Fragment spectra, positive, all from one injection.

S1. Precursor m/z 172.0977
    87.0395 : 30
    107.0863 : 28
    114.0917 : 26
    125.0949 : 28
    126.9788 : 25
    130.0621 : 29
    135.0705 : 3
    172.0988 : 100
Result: Tentative composition C8H14NO3+. A better scan would help confirm this. Eluted at 8.7 min.

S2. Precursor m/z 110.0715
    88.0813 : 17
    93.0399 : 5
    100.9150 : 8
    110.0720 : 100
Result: The ion is C5H8N3+. A better scan would help confirm this. Eluted at 8.8 min.

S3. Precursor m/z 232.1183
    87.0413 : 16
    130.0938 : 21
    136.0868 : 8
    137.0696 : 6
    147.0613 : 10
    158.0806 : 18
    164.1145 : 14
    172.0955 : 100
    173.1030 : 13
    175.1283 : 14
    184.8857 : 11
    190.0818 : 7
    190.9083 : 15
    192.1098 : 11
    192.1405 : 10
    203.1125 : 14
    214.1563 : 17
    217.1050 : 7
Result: Tentative composition C10H18NO5+. A better scan would help confirm this. Eluted at 8.9 min.

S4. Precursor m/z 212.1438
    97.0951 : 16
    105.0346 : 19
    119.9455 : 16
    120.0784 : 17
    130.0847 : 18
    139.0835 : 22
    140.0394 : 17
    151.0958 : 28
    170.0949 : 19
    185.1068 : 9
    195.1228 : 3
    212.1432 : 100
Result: Tentative composition C15H18N+. A better scan would help confirm this. Eluted at 8.9 min.

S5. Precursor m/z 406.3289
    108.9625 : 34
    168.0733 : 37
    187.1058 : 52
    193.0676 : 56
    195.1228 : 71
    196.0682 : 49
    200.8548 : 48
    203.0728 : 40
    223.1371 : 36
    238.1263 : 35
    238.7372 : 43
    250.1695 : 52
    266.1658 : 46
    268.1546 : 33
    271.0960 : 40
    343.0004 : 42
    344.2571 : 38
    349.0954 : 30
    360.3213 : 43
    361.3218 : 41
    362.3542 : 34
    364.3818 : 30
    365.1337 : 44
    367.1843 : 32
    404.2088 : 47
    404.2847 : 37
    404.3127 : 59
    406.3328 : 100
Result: Tentative composition C23H45NNaO3+. Another ion of the same compound would help confirm this. Much of the strong signal is not assigned to this ion. Eluted at 8.9 min.

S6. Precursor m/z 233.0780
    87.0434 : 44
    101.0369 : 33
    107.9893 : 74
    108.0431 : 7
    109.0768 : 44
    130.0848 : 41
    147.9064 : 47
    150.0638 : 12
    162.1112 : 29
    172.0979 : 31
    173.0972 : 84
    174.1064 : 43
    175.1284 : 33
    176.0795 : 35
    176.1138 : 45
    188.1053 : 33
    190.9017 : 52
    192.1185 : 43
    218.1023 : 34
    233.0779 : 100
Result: Losses from the precursor: C5H8O4 to 101.0369. Low-mass fragments fit 87.0434 C4H7O2+. No formula scored well. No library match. Eluted at 8.9 min.

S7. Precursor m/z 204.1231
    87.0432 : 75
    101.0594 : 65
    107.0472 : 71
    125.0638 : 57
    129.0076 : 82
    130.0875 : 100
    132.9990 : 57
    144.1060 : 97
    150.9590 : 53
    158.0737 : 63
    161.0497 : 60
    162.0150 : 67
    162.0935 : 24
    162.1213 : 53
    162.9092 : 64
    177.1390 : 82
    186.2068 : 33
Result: Low-mass fragments fit 130.0875 C6H12NO2+, 87.0432 C4H7O2+. No formula scored well. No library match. Eluted at 8.9 min.

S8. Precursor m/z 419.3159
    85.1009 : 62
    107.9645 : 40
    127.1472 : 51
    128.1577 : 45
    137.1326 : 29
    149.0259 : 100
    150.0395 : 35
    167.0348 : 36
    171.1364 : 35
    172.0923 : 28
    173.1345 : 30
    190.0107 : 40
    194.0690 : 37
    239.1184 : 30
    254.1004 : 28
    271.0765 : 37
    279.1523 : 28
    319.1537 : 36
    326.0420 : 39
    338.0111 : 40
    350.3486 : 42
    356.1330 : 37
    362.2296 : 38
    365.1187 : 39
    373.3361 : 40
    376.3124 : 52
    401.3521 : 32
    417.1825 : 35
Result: Tentative composition C26H43O4+. Much of the strong signal is not assigned to this ion. Eluted at 8.9 min.

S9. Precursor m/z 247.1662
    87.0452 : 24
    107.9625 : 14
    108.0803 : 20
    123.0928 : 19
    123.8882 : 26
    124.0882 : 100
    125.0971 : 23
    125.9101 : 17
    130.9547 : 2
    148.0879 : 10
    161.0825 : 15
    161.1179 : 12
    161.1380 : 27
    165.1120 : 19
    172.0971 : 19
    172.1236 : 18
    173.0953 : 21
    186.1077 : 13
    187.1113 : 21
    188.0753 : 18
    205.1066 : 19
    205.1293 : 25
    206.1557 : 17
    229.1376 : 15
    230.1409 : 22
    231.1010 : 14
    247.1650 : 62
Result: The ion at 124.0882 would be the monomer if this is a proton-bound dimer. Losses from the precursor: NH3 to 230.1409. Candidate ion formulas, none certain: C11H23N2O4+, score 0.74. Assuming C11H23N2O4+: fragment formulas: 230.1409 C11H20NO4+, 172.0971 C8H14NO3+, 165.1120 C7H17O4+, 161.1179 C8H17O3+, 161.0825 C7H13O4+, 125.0971 C8H13O+, 123.0928 C7H11N2+, 108.0803 C7H10N+, 87.0452 C4H7O2+. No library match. Eluted at 8.9 min.

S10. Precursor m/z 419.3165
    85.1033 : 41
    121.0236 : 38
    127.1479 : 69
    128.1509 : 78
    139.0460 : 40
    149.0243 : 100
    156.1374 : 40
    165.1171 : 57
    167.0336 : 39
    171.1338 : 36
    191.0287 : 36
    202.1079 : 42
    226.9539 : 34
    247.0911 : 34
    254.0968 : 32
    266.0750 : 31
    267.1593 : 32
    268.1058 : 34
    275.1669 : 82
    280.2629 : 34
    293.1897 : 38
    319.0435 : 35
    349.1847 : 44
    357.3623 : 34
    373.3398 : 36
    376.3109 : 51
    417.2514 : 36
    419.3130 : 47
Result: Tentative composition C26H43O4+. Much of the strong signal is not assigned to this ion. Eluted at 9.0 min.

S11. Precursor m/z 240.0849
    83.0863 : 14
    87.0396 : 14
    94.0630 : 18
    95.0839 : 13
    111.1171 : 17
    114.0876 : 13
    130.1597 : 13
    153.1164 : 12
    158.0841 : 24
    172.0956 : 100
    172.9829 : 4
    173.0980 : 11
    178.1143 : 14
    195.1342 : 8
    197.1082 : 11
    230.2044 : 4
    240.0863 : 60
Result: Low-mass fragments fit 83.0863 C6H11+. No formula scored well. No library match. Eluted at 9.0 min.

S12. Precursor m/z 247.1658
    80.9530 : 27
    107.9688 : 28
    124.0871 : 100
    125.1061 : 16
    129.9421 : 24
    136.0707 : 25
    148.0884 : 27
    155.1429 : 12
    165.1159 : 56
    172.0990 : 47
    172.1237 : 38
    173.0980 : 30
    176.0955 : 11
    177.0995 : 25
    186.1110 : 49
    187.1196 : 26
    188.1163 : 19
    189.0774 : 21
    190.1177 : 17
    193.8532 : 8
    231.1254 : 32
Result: The ion at 124.0871 would be the monomer if this is a proton-bound dimer. Candidate ion formulas, none certain: C11H23N2O4+, score 0.17. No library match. Eluted at 9.0 min.

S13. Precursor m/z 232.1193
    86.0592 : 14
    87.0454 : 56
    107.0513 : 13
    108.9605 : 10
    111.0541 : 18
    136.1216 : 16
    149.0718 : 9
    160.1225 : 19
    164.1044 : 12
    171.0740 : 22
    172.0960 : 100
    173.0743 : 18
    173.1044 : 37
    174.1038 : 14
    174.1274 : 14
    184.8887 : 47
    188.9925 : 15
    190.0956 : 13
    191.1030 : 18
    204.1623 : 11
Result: Tentative composition C10H18NO5+. A better scan would help confirm this. Eluted at 9.1 min.

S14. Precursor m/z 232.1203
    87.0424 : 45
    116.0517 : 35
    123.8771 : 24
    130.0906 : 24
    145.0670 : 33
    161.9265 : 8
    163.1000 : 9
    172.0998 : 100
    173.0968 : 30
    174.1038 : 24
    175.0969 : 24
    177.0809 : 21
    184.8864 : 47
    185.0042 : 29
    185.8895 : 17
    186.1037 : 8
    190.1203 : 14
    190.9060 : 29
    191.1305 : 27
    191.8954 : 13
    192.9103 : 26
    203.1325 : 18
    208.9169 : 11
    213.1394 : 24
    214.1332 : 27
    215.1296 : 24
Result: Tentative composition C10H18NO5+. A better scan would help confirm this. Much of the strong signal is not assigned to this ion. Eluted at 9.1 min.

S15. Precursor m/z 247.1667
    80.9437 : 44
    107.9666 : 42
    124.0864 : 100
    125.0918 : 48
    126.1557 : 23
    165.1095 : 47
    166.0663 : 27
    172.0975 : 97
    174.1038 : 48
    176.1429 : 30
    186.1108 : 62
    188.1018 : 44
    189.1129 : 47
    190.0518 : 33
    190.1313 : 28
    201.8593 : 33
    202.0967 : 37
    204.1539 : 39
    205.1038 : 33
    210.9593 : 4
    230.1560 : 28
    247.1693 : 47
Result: Tentative composition C12H19N6+. The call may need more than this one scan. Much of the strong signal is not assigned to this ion. Eluted at 9.1 min.

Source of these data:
Species: Homo sapiens
Acquired on: maXis (Bruker Daltonics maXis series)
Preparation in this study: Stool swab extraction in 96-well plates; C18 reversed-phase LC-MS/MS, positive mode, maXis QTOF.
Run details: material: human stool
Project: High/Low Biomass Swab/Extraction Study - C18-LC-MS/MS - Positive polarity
